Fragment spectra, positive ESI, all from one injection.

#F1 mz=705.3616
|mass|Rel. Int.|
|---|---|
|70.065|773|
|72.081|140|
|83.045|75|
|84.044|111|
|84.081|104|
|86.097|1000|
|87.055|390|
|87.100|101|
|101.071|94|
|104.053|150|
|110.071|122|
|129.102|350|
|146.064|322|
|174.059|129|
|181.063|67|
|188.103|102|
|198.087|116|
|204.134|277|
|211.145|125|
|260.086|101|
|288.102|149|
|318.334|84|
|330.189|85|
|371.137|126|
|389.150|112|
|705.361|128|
Fragments with one fitting formula: 129.102 C6H13N2O+, 110.071 C5H8N3+, 101.071 C4H9N2O+, 87.055 C3H7N2O+, 86.097 C5H12N+, 84.081 C5H10N+, 84.044 C4H6NO+, 72.081 C4H10N+, 70.065 C4H8N+. RT = 153 s

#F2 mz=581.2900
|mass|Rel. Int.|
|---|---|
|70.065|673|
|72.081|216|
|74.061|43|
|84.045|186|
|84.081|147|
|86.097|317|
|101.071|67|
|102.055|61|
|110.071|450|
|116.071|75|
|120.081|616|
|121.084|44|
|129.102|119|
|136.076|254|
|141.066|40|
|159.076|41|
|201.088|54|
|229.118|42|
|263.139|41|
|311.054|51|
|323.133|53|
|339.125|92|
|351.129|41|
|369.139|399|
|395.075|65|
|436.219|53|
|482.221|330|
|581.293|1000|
Candidate ion formulas, none certain: C24H42N6NaO9+ (score 0.14, explains 97%). Fragments with one fitting formula: 159.076 C6H11N2O3+, 141.066 C6H9N2O2+, 136.076 C8H10NO+, 129.102 C6H13N2O+, 120.081 C8H10N+, 116.071 C5H10NO2+, 110.071 C5H8N3+, 102.055 C4H8NO2+, 101.071 C4H9N2O+, 86.097 C5H12N+, 84.081 C5H10N+, 84.045 C4H6NO+, 74.061 C3H8NO+, 72.081 C4H10N+, 70.065 C4H8N+. RT = 151 s

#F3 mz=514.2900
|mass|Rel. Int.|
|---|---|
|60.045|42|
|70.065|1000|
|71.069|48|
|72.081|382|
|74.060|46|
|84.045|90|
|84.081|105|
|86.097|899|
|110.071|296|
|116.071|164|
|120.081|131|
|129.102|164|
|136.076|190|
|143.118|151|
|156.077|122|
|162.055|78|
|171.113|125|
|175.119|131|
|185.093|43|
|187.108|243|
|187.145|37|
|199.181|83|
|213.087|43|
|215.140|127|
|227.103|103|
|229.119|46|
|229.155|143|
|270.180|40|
Tentative composition C23H40N5O8+. RT = 150 s.
Annotated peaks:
- m/z 229.155 C11H21N2O3+
- m/z 229.119 C10H17N2O4+
- m/z 227.103 C10H15N2O4+
- m/z 215.140 C10H19N2O3+
- m/z 213.087 C9H13N2O4+
- m/z 199.181 C11H23N2O+
- m/z 187.108 C8H15N2O3+
- m/z 185.093 C8H13N2O3+
- m/z 175.119 C6H15N4O2+
- m/z 171.113 C8H15N2O2+
- m/z 162.055 C9H8NO2+
- m/z 156.077 C6H10N3O2+
- m/z 143.118 C7H15N2O+
- m/z 136.076 C8H10NO+
- m/z 129.102 C6H13N2O+
- m/z 120.081 C8H10N+
- m/z 116.071 C5H10NO2+
- m/z 110.071 C5H8N3+
- m/z 86.097 C5H12N+
- m/z 84.081 C5H10N+
- m/z 84.045 C4H6NO+
- m/z 74.060 C3H8NO+
- m/z 72.081 C4H10N+
- m/z 70.065 C4H8N+
- m/z 60.045 C2H6NO+

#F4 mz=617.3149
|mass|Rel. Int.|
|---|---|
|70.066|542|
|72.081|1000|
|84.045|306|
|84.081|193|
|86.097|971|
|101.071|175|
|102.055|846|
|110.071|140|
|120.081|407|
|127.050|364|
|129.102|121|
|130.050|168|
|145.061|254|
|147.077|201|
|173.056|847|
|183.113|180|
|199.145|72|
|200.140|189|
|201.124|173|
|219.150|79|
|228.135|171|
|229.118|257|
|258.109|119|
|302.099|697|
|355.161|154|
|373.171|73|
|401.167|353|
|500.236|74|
Tentative composition C26H45N6O11+. This spectrum alone may not be enough to confirm it. RT = 150 s.
Annotated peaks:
- m/z 500.236 C21H34N5O9+ (loss of C5H11NO2)
- m/z 401.167 C16H25N4O8+
- m/z 302.099 C11H16N3O7+
- m/z 258.109 C10H16N3O5+
- m/z 229.118 C10H17N2O4+
- m/z 228.135 C10H18N3O3+
- m/z 219.150 C13H19N2O+
- m/z 201.124 C9H17N2O3+
- m/z 200.140 C9H18N3O2+
- m/z 199.145 C10H19N2O2+
- m/z 183.113 C9H15N2O2+
- m/z 173.056 C6H9N2O4+
- m/z 147.077 C5H11N2O3+
- m/z 145.061 C5H9N2O3+
- m/z 130.050 C5H8NO3+
- m/z 129.102 C6H13N2O+
- m/z 127.050 C5H7N2O2+
- m/z 120.081 C8H10N+
- m/z 110.071 C5H8N3+
- m/z 102.055 C4H8NO2+
- m/z 101.071 C4H9N2O+
- m/z 86.097 C5H12N+
- m/z 84.081 C5H10N+
- m/z 84.045 C4H6NO+
- m/z 72.081 C4H10N+
- m/z 70.066 C4H8N+

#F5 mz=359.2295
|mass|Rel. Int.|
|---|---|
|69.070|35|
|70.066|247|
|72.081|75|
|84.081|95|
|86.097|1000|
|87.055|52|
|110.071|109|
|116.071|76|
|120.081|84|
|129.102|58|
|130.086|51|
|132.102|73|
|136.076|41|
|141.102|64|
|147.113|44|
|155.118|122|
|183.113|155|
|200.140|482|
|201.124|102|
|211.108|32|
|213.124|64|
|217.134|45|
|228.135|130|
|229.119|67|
[M+H]+ of C16H30N4O5; a weak lead is Asn-Leu-Ile, CCC(C)C(NC(=O)C(CC(C)C)NC(=O)C(N)CC(N)=O)C(=O)O or something close to it. Class: Polypeptides. RT = 155 s.
Annotated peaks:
- m/z 229.119 C10H17N2O4+ (loss of C6H14N2O)
- m/z 228.135 C10H18N3O3+ (loss of C6H13NO2)
- m/z 217.134 C13H17N2O+ (loss of C3H14N2O4)
- m/z 213.124 C10H17N2O3+ (loss of C6H14N2O2)
- m/z 201.124 C9H17N2O3+ (loss of C7H14N2O2)
- m/z 200.140 C9H18N3O2+ (loss of C7H13NO3)
- m/z 183.113 C9H15N2O2+ (loss of C7H16N2O3)
- m/z 155.118 C8H15N2O+
- m/z 147.113 C6H15N2O2+
- m/z 141.102 C7H13N2O+
- m/z 136.076 C8H10NO+
- m/z 132.102 C6H14NO2+
- m/z 130.086 C6H12NO2+
- m/z 129.102 C6H13N2O+
- m/z 120.081 C8H10N+
- m/z 116.071 C5H10NO2+
- m/z 110.071 C5H8N3+
- m/z 87.055 C3H7N2O+
- m/z 86.097 C5H12N+
- m/z 84.081 C5H10N+
- m/z 72.081 C4H10N+
- m/z 70.066 C4H8N+

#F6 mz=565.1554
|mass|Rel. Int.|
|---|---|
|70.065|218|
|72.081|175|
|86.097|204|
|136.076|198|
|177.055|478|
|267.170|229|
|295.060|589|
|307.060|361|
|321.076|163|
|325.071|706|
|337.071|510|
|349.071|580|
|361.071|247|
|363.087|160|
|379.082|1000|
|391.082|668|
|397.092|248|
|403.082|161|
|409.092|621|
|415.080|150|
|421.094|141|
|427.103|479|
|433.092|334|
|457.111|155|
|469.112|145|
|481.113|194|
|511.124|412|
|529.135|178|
Neutral losses: 2 H2O to 529.135, 3 H2O to 511.124. Fragments with one fitting formula: 136.076 C8H10NO+, 86.097 C5H12N+, 72.081 C4H10N+, 70.065 C4H8N+. RT = 155 s

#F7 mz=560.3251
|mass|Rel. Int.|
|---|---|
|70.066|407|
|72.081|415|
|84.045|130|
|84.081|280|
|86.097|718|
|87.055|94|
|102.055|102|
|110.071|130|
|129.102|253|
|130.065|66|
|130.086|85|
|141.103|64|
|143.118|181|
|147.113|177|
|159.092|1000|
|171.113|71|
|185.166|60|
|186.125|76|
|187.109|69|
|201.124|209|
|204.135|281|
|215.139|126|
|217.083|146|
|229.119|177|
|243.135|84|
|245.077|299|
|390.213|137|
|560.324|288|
Fragments with one fitting formula: 171.113 C8H15N2O2+, 159.092 C10H11N2+, 147.113 C6H15N2O2+, 143.118 C7H15N2O+, 141.103 C7H13N2O+, 130.086 C6H12NO2+, 130.065 C9H8N+, 129.102 C6H13N2O+, 110.071 C5H8N3+, 102.055 C4H8NO2+, 87.055 C3H7N2O+, 86.097 C5H12N+, 84.081 C5H10N+, 84.045 C4H6NO+, 72.081 C4H10N+, 70.066 C4H8N+. RT = 148 s

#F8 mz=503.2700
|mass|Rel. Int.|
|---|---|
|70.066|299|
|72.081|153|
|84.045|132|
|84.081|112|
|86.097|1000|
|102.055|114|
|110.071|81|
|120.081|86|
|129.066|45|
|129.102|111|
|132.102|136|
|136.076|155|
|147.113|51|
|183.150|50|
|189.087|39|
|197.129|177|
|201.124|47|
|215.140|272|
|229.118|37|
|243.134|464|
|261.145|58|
Tentative composition C22H39N4O9+. RT = 152 s.
Annotated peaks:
- m/z 261.145 C11H21N2O5+
- m/z 243.134 C11H19N2O4+
- m/z 215.140 C10H19N2O3+
- m/z 201.124 C9H17N2O3+
- m/z 197.129 C10H17N2O2+
- m/z 183.150 C10H19N2O+
- m/z 147.113 C6H15N2O2+
- m/z 136.076 C8H10NO+
- m/z 132.102 C6H14NO2+
- m/z 129.102 C6H13N2O+
- m/z 129.066 C5H9N2O2+
- m/z 120.081 C8H10N+
- m/z 110.071 C5H8N3+
- m/z 102.055 C4H8NO2+
- m/z 86.097 C5H12N+
- m/z 84.081 C5H10N+
- m/z 84.045 C4H6NO+
- m/z 72.081 C4H10N+
- m/z 70.066 C4H8N+

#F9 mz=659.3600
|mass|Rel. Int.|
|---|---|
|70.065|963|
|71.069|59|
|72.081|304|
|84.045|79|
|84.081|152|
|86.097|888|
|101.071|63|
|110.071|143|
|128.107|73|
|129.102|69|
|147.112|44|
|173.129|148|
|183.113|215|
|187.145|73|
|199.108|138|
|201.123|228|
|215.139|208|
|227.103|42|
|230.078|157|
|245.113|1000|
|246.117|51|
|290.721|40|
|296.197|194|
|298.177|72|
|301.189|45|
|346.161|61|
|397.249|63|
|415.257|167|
C29H51N6O11+; most likely C29H50N6O11 as [M+H]+. No structure assigned. RT = 150 s.
Annotated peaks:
- m/z 346.161 C14H24N3O7+
- m/z 298.177 C14H24N3O4+
- m/z 296.197 C15H26N3O3+
- m/z 245.113 C10H17N2O5+
- m/z 230.078 C8H12N3O5+
- m/z 215.139 C10H19N2O3+
- m/z 201.123 C9H17N2O3+
- m/z 199.108 C9H15N2O3+
- m/z 187.145 C9H19N2O2+
- m/z 183.113 C9H15N2O2+
- m/z 173.129 C8H17N2O2+
- m/z 147.112 C6H15N2O2+
- m/z 129.102 C6H13N2O+
- m/z 128.107 C7H14NO+
- m/z 110.071 C5H8N3+
- m/z 101.071 C4H9N2O+
- m/z 86.097 C5H12N+
- m/z 84.081 C5H10N+
- m/z 84.045 C4H6NO+
- m/z 72.081 C4H10N+
- m/z 70.065 C4H8N+

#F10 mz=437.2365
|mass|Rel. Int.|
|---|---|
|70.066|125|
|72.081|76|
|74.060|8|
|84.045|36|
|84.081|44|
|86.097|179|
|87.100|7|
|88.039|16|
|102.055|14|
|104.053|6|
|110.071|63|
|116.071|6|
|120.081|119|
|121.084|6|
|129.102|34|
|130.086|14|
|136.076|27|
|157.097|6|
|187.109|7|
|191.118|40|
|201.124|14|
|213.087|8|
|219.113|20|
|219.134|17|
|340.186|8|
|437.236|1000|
Fragments with one fitting formula: 136.076 C8H10NO+, 130.086 C6H12NO2+, 129.102 C6H13N2O+, 120.081 C8H10N+, 110.071 C5H8N3+, 102.055 C4H8NO2+, 88.039 C3H6NO2+, 86.097 C5H12N+, 84.081 C5H10N+, 84.045 C4H6NO+, 72.081 C4H10N+, 70.066 C4H8N+. RT = 155 s

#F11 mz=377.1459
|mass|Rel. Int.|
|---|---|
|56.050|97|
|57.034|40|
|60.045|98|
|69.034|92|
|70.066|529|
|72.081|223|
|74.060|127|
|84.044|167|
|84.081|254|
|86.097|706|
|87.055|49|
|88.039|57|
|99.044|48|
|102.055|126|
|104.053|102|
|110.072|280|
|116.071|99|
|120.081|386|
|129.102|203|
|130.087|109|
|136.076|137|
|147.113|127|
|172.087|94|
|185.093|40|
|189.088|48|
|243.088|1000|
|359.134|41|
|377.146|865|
[M+H]+ of C17H20N4O6, probably Riboflavin, Cc1cc2nc3c(=O)[nH]c(=O)nc-3n(CC(O)C(O)C(O)CO)c2cc1C. Class: Pteridines and derivatives. RT = 146 s.
Annotated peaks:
- m/z 377.146 C17H21N4O6+ (precursor)
- m/z 359.134 C17H19N4O5+ (loss of H2O)
- m/z 243.088 C12H11N4O2+ (loss of C5H10O4)
- m/z 189.088 C7H13N2O4+ (loss of C10H8N2O2)
- m/z 185.093 C8H13N2O3+ (loss of C9H8N2O3)
- m/z 172.087 C10H10N3+
- m/z 147.113 C6H15N2O2+
- m/z 136.076 C8H10NO+
- m/z 130.087 C6H12NO2+
- m/z 129.102 C6H13N2O+
- m/z 120.081 C8H10N+
- m/z 116.071 C5H10NO2+
- m/z 110.072 C5H8N3+
- m/z 102.055 C4H8NO2+
- m/z 99.044 C5H7O2+
- m/z 88.039 C3H6NO2+
- m/z 87.055 C3H7N2O+
- m/z 86.097 C5H12N+
- m/z 84.081 C5H10N+
- m/z 84.044 C4H6NO+
- m/z 74.060 C3H8NO+
- m/z 72.081 C4H10N+
- m/z 70.066 C4H8N+
- m/z 69.034 C4H5O+
- m/z 60.045 C2H6NO+
- m/z 57.034 C3H5O+
- m/z 56.050 C3H6N+
Chance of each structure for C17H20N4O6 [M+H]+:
- Riboflavin, Cc1cc2nc3c(=O)[nH]c(=O)nc-3n(CC(O)C(O)C(O)CO)c2cc1C, p=0.84
- none of these, p=0.16

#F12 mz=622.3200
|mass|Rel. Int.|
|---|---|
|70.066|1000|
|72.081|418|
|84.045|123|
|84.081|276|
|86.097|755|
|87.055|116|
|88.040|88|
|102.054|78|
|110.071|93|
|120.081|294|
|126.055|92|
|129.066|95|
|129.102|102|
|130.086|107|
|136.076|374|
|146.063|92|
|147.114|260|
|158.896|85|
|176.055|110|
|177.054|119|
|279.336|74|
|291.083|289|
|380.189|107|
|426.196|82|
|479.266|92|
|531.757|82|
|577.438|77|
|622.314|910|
Candidate ion formulas, none certain: C28H44N7O9+ (score 0.09, explains 91%). Fragments with one fitting formula: 136.076 C8H10NO+, 130.086 C6H12NO2+, 129.102 C6H13N2O+, 129.066 C5H9N2O2+, 126.055 C6H8NO2+, 120.081 C8H10N+, 110.071 C5H8N3+, 102.054 C4H8NO2+, 88.040 C3H6NO2+, 87.055 C3H7N2O+, 86.097 C5H12N+, 84.081 C5H10N+, 84.045 C4H6NO+, 72.081 C4H10N+, 70.066 C4H8N+. RT = 157 s

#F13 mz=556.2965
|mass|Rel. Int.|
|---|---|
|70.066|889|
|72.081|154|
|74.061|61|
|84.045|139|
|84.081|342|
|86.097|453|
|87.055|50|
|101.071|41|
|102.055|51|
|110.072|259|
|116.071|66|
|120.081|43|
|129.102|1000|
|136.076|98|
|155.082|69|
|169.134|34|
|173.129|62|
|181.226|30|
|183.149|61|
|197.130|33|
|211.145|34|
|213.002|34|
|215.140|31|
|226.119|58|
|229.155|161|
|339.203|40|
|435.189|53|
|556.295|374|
Fragments with one fitting formula: 173.129 C8H17N2O2+, 155.082 C7H11N2O2+, 136.076 C8H10NO+, 129.102 C6H13N2O+, 116.071 C5H10NO2+, 110.072 C5H8N3+, 102.055 C4H8NO2+, 87.055 C3H7N2O+, 86.097 C5H12N+, 84.081 C5H10N+, 84.045 C4H6NO+, 74.061 C3H8NO+, 72.081 C4H10N+, 70.066 C4H8N+. RT = 151 s

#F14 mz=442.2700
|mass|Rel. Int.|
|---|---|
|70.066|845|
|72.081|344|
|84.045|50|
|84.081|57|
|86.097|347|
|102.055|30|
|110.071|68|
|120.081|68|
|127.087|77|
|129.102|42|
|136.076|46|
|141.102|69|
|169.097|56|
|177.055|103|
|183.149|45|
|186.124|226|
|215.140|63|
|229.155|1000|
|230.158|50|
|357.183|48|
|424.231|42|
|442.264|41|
C25H36N3O4+; most likely C25H35N3O4 as [M+H]+. No structure assigned. This scan alone may not settle the call. RT = 149 s.
Annotated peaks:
- m/z 229.155 C11H21N2O3+
- m/z 215.140 C10H19N2O3+
- m/z 186.124 C8H16N3O2+
- m/z 183.149 C10H19N2O+
- m/z 177.055 C10H9O3+
- m/z 169.097 C8H13N2O2+
- m/z 141.102 C7H13N2O+
- m/z 136.076 C8H10NO+
- m/z 129.102 C6H13N2O+
- m/z 127.087 C6H11N2O+
- m/z 120.081 C8H10N+
- m/z 110.071 C5H8N3+
- m/z 86.097 C5H12N+
- m/z 84.081 C5H10N+
- m/z 84.045 C4H6NO+
- m/z 72.081 C4H10N+
- m/z 70.066 C4H8N+
Chance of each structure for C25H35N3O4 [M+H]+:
- NCCCCN(CCCNC(=O)CCc1ccc(O)cc1)C(=O)CCc1ccc(O)cc1 (in silico), p=0.07
- O=C(CCc1ccc(O)cc1)NCCCCNCCCNC(=O)CCc1ccc(O)cc1 (in silico), p=0.04
- none of these, p=0.89

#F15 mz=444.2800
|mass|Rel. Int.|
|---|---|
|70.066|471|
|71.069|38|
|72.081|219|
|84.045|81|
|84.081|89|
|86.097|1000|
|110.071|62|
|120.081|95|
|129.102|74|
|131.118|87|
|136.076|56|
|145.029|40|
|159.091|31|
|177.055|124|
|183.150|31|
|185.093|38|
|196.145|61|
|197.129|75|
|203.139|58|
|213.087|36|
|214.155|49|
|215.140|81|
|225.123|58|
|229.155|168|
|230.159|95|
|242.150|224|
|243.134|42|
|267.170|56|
Tentative composition C20H38N5O6+. RT = 148 s.
Annotated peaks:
- m/z 267.170 C14H23N2O3+ (loss of C6H15N3O3)
- m/z 243.134 C11H19N2O4+
- m/z 242.150 C11H20N3O3+
- m/z 229.155 C11H21N2O3+
- m/z 225.123 C11H17N2O3+
- m/z 215.140 C10H19N2O3+
- m/z 214.155 C10H20N3O2+
- m/z 203.139 C9H19N2O3+
- m/z 197.129 C10H17N2O2+
- m/z 196.145 C10H18N3O+
- m/z 177.055 C10H9O3+
- m/z 145.029 C9H5O2+
- m/z 136.076 C8H10NO+
- m/z 131.118 C6H15N2O+
- m/z 129.102 C6H13N2O+
- m/z 120.081 C8H10N+
- m/z 110.071 C5H8N3+
- m/z 86.097 C5H12N+
- m/z 84.081 C5H10N+
- m/z 84.045 C4H6NO+
- m/z 72.081 C4H10N+
- m/z 70.066 C4H8N+

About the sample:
Species: Mus musculus
Acquired on: Q Exactive
Study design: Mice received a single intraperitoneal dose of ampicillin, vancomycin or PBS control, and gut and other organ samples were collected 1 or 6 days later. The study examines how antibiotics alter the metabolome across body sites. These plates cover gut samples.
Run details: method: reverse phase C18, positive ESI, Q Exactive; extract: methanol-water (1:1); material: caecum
Project: ABX 3D Mouse Plates 1-16
